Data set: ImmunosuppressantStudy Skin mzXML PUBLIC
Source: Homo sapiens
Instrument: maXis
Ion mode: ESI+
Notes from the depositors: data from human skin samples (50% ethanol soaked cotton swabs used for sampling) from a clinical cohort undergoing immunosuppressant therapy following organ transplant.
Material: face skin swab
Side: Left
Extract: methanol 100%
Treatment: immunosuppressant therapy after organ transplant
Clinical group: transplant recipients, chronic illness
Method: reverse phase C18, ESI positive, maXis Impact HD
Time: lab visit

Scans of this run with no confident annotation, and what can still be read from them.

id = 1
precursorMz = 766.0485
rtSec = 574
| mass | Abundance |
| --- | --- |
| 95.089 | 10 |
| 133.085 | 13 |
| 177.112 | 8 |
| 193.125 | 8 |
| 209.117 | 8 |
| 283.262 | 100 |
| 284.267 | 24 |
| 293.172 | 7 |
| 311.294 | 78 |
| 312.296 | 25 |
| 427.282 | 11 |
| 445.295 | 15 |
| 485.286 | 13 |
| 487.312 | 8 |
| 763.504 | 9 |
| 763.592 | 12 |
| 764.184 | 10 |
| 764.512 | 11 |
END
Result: No annotation.

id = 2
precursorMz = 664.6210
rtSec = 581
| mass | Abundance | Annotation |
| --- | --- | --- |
| 87.043 | 11 | C4H7O2+ |
| 105.069 | 6 | C8H9+ |
| 117.092 | 13 | C6H13O2+ |
| 121.105 | 6 |  |
| 151.109 | 10 |  |
| 168.036 | 10 |  |
| 177.101 | 6 |  |
| 203.130 | 10 |  |
| 210.983 | 6 |  |
| 283.179 | 8 |  |
| 309.280 | 96 | C20H37O2+ |
| 310.283 | 24 |  |
| 311.294 | 100 |  |
| 312.299 | 17 |  |
| 313.302 | 7 |  |
| 632.931 | 7 |  |
| 662.601 | 11 |  |
| 664.615 | 27 |  |
END
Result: Ion formula probably C42H82NO4+. This scan alone may not settle the call. Estimated probability 0.64.

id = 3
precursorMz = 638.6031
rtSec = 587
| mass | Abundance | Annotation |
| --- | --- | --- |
| 85.110 | 6 |  |
| 125.102 | 5 |  |
| 152.119 | 5 |  |
| 177.094 | 8 |  |
| 272.133 | 6 |  |
| 281.245 | 8 |  |
| 283.263 | 100 |  |
| 284.264 | 18 |  |
| 285.269 | 8 |  |
| 309.278 | 20 | C20H37O2+ |
| 310.288 | 7 |  |
| 311.293 | 79 |  |
| 312.297 | 19 |  |
| 313.299 | 8 |  |
| 329.211 | 6 |  |
| 333.197 | 6 |  |
| 636.586 | 7 |  |
| 638.611 | 12 | C40H80NO4+ (precursor) |
END
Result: Ion formula probably C40H80NO4+. Estimated probability 0.85.
